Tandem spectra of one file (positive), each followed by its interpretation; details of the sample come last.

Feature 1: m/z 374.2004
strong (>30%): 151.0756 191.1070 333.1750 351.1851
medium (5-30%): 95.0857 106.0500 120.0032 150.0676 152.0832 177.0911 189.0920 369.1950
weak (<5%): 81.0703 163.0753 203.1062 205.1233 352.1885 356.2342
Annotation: By mass alone: 106.0500 C3H8NO3+, 95.0857 C7H11+. No confident formula. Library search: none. Retention 388 s.

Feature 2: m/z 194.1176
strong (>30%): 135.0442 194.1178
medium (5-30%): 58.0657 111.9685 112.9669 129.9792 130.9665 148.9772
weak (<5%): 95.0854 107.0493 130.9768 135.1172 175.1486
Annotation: C11H16NO2+; most likely C11H16NO2 as [M]+. No structure assigned. Retention 389 s.
Assigned peaks: 58.0657: C3H8N+ (loss of C8H8O2); 95.0854: C7H11+ (loss of C4H5NO2); 107.0493: C7H7O+ (loss of C4H9NO); 135.0442: C8H7O2+ (loss of C3H9N); 135.1172: C10H15+ (loss of CHNO2); 194.1178: precursor
Possible structures for C11H16NO2 [M]+ (probability): (4-carboxyphenyl)methyl-trimethylazanium, C[N+](C)(C)Cc1ccc(C(=O)O)cc1, p=0.51; none of these, p=0.49

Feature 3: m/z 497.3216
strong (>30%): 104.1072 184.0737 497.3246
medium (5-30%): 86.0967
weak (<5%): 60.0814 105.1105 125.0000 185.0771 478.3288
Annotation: By mass alone: 104.1072 C5H14NO+, 86.0967 C5H12N+, 60.0814 C3H10N+. No confident formula. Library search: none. Retention 393 s.

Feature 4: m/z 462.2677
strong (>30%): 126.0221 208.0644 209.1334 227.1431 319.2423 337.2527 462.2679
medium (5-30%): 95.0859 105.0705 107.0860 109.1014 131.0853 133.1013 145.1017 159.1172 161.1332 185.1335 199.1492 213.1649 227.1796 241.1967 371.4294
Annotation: Best ion formula, uncertain: C26H40NO4S+. Retention 394 s.
Assigned peaks: 95.0859: C7H11+; 105.0705: C8H9+; 107.0860: C8H11+; 109.1014: C8H13+; 126.0221: C2H8NO3S+; 131.0853: C10H11+; 133.1013: C10H13+; 145.1017: C11H13+; 159.1172: C12H15+; 161.1332: C12H17+; 185.1335: C14H17+; 199.1492: C15H19+; 208.0644: C7H14NO4S+; 209.1334: C16H17+; 213.1649: C16H21+; 227.1431: C16H19O+; 227.1796: C17H23+; 319.2423: C24H31+ (loss of C2H9NO4S); 337.2527: C24H33O+ (loss of C2H7NO3S); 462.2679: precursor

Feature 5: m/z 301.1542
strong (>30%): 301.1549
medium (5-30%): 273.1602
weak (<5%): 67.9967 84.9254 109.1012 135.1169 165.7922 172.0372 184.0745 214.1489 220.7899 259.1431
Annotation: Best ion formula, uncertain: C17H21N2O3+. Retention 394 s.
Assigned peaks: 109.1012: C8H13+ (loss of C9H8N2O3); 135.1169: C10H15+ (loss of C7H6N2O3); 273.1602: C16H21N2O2+ (loss of CO); 301.1549: precursor
Possible structures for C17H20N2O3 [M+H]+ (probability): CCC(C)C1Oc2cc(-c3c(C)noc3C)ccc2NC1=O, p=0.10; none of these, p=0.90

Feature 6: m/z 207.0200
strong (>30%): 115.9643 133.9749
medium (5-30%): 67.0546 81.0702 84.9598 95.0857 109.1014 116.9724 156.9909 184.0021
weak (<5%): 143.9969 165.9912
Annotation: Reads as inorganic or metal-containing ion. A better scan would help confirm this. Retention 395 s.

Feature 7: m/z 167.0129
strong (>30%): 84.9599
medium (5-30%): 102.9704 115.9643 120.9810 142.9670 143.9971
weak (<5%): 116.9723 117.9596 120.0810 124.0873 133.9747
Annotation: Reads as inorganic or metal-containing ion. Retention 396 s.

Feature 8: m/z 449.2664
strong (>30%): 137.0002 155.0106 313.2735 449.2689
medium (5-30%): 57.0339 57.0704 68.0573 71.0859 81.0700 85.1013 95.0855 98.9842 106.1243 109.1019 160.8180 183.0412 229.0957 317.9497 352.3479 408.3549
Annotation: C22H42O7P+; most likely C22H41O7P as [M+H]+. No structure assigned. Likely class: Glycerophospholipids. This ion alone may not settle the call. Retention 397 s.
Assigned peaks: 57.0339: C3H5O+; 57.0704: C4H9+; 71.0859: C5H11+; 81.0700: C6H9+; 85.1013: C6H13+; 95.0855: C7H11+; 98.9842: H4O4P+; 109.1019: C8H13+; 137.0002: C3H6O4P+; 155.0106: C3H8O5P+; 183.0412: C5H12O5P+; 313.2735: C19H37O3+ (loss of C3H5O4P); 449.2689: precursor

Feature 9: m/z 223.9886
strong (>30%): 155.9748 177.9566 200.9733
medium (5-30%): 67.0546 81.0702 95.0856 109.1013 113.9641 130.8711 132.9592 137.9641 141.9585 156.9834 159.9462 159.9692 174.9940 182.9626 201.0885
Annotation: Reads as inorganic or metal-containing ion. Retention 399 s.

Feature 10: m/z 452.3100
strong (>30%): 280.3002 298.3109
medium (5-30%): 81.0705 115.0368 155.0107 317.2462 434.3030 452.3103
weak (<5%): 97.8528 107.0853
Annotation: By mass alone: 81.0705 C6H9+. Formula candidates: C24H42N3O5+ 0.28. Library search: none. Retention 399 s.

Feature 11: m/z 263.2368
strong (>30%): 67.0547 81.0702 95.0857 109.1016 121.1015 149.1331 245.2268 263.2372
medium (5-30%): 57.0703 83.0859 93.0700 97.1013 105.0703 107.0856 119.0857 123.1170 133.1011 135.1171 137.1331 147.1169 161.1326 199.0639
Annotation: The ion is C18H31O+. Likely class: Fatty Acyls. Retention 400 s.
Assigned peaks: 57.0703: C4H9+; 67.0547: C5H7+ (loss of C13H24O); 81.0702: C6H9+ (loss of C12H22O); 83.0859: C6H11+ (loss of C12H20O); 93.0700: C7H9+ (loss of C11H22O); 95.0857: C7H11+ (loss of C11H20O); 97.1013: C7H13+ (loss of C11H18O); 105.0703: C8H9+ (loss of C10H22O); 107.0856: C8H11+ (loss of C10H20O); 109.1016: C8H13+ (loss of C10H18O); 119.0857: C9H11+ (loss of C9H20O); 121.1015: C9H13+ (loss of C9H18O); 123.1170: C9H15+ (loss of C9H16O); 133.1011: C10H13+ (loss of C8H18O); 135.1171: C10H15+ (loss of C8H16O); 137.1331: C10H17+ (loss of C8H14O); 147.1169: C11H15+ (loss of C7H16O); 149.1331: C11H17+ (loss of C7H14O); 161.1326: C12H17+ (loss of C6H14O); 245.2268: C18H29+ (loss of H2O); 263.2372: precursor

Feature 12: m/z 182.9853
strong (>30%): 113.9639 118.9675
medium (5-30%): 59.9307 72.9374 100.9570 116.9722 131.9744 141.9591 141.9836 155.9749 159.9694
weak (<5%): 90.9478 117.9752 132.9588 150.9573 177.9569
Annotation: Reads as inorganic or metal-containing ion. Retention 400 s.

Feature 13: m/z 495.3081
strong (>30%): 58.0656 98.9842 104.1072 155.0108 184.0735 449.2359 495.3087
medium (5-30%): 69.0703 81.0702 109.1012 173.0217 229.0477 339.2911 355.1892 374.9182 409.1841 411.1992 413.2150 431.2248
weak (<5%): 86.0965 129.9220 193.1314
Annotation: By mass alone: 109.1012 C8H13+, 104.1072 C5H14NO+, 86.0965 C5H12N+, 81.0702 C6H9+, 69.0703 C5H9+, 58.0656 C3H8N+. No confident formula. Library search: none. Retention 400 s.

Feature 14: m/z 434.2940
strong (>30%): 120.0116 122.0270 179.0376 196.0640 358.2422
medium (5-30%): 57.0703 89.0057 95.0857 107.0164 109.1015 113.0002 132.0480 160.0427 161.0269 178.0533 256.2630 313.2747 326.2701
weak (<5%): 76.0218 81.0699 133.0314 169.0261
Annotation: Tentatively CCCCCCCCCCCCCCCC(=O)NC(CSCC(O)CO)C(=O)O or a related isomer (C22H43NO5S, [M+H]+). Likely class: Carboxylic acids and derivatives. Retention 405 s.
Assigned peaks: 57.0703: C4H9+; 76.0218: C2H6NS+; 81.0699: C6H9+; 89.0057: C3H5OS+; 95.0857: C7H11+; 107.0164: C3H7O2S+; 109.1015: C8H13+; 120.0116: C3H6NO2S+; 122.0270: C3H8NO2S+; 132.0480: C5H10NOS+; 133.0314: C5H9O2S+; 160.0427: C6H10NO2S+; 161.0269: C6H9O3S+; 178.0533: C6H12NO3S+; 179.0376: C6H11O4S+; 196.0640: C6H14NO4S+; 256.2630: C16H34NO+ (loss of C6H10O4S); 313.2747: C19H37O3+ (loss of C3H7NO2S); 326.2701: C19H36NO3+ (loss of C3H8O2S); 358.2422: C19H36NO3S+ (loss of C3H8O2)
Possible structures for C22H43NO5S [M+H]+ (probability): CCCCCCCCCCCCCCCC(=O)NC(CSCC(O)CO)C(=O)O, p=0.51; CCCCCCCCCCCCCCCC(=O)NC(CSC(CO)CO)C(=O)O, p=0.09; none of these, p=0.40

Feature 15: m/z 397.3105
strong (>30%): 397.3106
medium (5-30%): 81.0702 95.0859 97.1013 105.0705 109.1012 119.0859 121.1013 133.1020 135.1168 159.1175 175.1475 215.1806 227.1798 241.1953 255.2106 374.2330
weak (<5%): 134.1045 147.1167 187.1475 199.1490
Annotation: Best ion formula, uncertain: C27H41O2+. Retention 409 s.
Assigned peaks: 81.0702: C6H9+; 95.0859: C7H11+; 97.1013: C7H13+; 105.0705: C8H9+; 109.1012: C8H13+; 119.0859: C9H11+; 121.1013: C9H13+; 133.1020: C10H13+; 135.1168: C10H15+; 147.1167: C11H15+; 159.1175: C12H15+; 175.1475: C13H19+; 187.1475: C14H19+; 199.1490: C15H19+ (loss of C12H22O2); 215.1806: C16H23+ (loss of C11H18O2); 227.1798: C17H23+ (loss of C10H18O2); 241.1953: C18H25+ (loss of C9H16O2); 255.2106: C19H27+ (loss of C8H14O2); 397.3106: precursor

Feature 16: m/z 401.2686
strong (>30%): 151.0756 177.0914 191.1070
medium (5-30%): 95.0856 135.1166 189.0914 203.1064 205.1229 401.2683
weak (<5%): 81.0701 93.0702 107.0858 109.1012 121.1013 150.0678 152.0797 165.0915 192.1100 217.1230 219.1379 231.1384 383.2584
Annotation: Tentatively 11'-carboxy-gamma-tocotrienol, CC(=CCCC1(C)CCc2cc(O)c(C)c(C)c2O1)CCC=C(C)CCC(=O)O or a related isomer (C25H36O4, [M+H]+). Likely class: Prenol lipids. Retention 410 s.
Assigned peaks: 81.0701: C6H9+; 95.0856: C7H11+; 109.1012: C8H13+; 135.1166: C10H15+; 151.0756: C9H11O2+; 177.0914: C11H13O2+; 189.0914: C12H13O2+; 191.1070: C12H15O2+; 203.1064: C13H15O2+ (loss of C12H22O2); 205.1229: C13H17O2+ (loss of C12H20O2); 217.1230: C14H17O2+ (loss of C11H20O2); 383.2584: C25H35O3+ (loss of H2O); 401.2683: precursor
Possible structures for C25H36O4 [M+H]+ (probability): 11'-carboxy-gamma-tocotrienol, CC(=CCCC1(C)CCc2cc(O)c(C)c(C)c2O1)CCC=C(C)CCC(=O)O, p=0.49; none of these, p=0.51

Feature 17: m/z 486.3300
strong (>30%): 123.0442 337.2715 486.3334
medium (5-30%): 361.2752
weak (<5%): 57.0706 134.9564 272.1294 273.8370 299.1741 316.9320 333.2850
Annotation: By mass alone: 123.0442 C7H7O2+, 57.0706 C4H9+. No confident formula. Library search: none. Retention 410 s.

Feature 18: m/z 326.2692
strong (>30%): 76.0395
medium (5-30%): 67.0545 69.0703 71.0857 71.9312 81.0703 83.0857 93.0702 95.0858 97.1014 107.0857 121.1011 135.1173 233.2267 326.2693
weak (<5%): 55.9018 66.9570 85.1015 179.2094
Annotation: Likely the lipid FA 17:1 amide of glycine (C19H35NO3, [M+H]+). Retention 410 s.
Assigned peaks: 67.0545: C5H7+; 69.0703: C5H9+; 71.0857: C5H11+; 76.0395: C2H6NO2+; 81.0703: C6H9+; 83.0857: C6H11+; 85.1015: C6H13+; 93.0702: C7H9+; 95.0858: C7H11+; 97.1014: C7H13+; 107.0857: C8H11+; 121.1011: C9H13+; 135.1173: C10H15+ (loss of C9H21NO3); 233.2267: C17H29+ (loss of C2H7NO3); 326.2693: precursor

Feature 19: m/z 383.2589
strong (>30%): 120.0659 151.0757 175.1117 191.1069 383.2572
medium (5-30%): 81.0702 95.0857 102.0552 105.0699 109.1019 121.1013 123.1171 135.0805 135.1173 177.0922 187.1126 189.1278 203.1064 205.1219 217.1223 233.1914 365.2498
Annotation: Best ion formula, uncertain: C25H35O3+. Likely class: Prenol lipids. Retention 411 s.
Assigned peaks: 81.0702: C6H9+; 95.0857: C7H11+; 105.0699: C8H9+; 109.1019: C8H13+; 121.1013: C9H13+; 123.1171: C9H15+; 135.0805: C9H11O+; 135.1173: C10H15+; 151.0757: C9H11O2+; 175.1117: C12H15O+; 177.0922: C11H13O2+; 187.1126: C13H15O+ (loss of C12H20O2); 189.1278: C13H17O+ (loss of C12H18O2); 191.1069: C12H15O2+ (loss of C13H20O); 203.1064: C13H15O2+ (loss of C12H20O); 205.1219: C13H17O2+ (loss of C12H18O); 217.1223: C14H17O2+ (loss of C11H18O); 233.1914: C16H25O+ (loss of C9H10O2); 383.2572: precursor

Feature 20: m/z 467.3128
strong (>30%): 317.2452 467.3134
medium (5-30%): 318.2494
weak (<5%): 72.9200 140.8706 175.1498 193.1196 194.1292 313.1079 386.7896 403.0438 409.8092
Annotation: Best ion formula, uncertain: C28H44NaO4+. A better scan would help confirm this. Retention 411 s.
Assigned peaks: 193.1196: C10H18NaO2+; 317.2452: C19H34NaO2+ (loss of C9H10O2); 467.3134: precursor

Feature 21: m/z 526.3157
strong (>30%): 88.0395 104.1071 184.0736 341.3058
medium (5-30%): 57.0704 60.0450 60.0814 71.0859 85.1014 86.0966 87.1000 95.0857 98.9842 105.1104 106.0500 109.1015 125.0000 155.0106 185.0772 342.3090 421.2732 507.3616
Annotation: A weak lead: LPS 18:0, C24H48NO9P, [M+H]+. Retention 413 s.
Assigned peaks: 57.0704: C4H9+; 60.0450: C2H6NO+; 60.0814: C3H10N+; 71.0859: C5H11+; 85.1014: C6H13+; 86.0966: C5H12N+; 88.0395: C3H6NO2+; 95.0857: C7H11+; 98.9842: H4O4P+; 104.1071: C5H14NO+; 106.0500: C3H8NO3+; 109.1015: C8H13+; 125.0000: C2H6O4P+; 155.0106: C3H8O5P+; 184.0736: C5H15NO4P+; 341.3058: C21H41O3+ (loss of C3H8NO6P); 421.2732: C21H42O6P+ (loss of C3H7NO3)

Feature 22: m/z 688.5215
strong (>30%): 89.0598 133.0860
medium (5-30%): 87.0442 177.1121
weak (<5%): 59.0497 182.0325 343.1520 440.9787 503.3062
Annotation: C34H74NO12+; most likely C34H70O12 as [M+NH4]+. No structure assigned. Likely class: Organooxygen compounds. Retention 413 s.
Assigned peaks: 87.0442: C4H7O2+; 89.0598: C4H9O2+; 133.0860: C6H13O3+; 177.1121: C8H17O4+
Possible structures for C34H70O12 [M+NH4]+ (probability): CCCCCCCCCCCCOCCOCCOCCOCCOCCOCCOCCOCCOCCOCCOCCO, p=0.36; CCCCCCCCCCC(C)OCCOCCOCCOCCOCCOCCOCCOCCOCCOCCOCCO (in silico), p=0.04; none of these, p=0.60

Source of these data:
Organism: Mus musculus
Acquired on: Q Exactive
Preparation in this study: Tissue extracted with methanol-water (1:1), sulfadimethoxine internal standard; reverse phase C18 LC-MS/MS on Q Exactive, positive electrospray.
Extract: methanol-water (1:1)
Method: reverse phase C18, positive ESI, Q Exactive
Data set: ABX 3D Mouse Plates 1-16
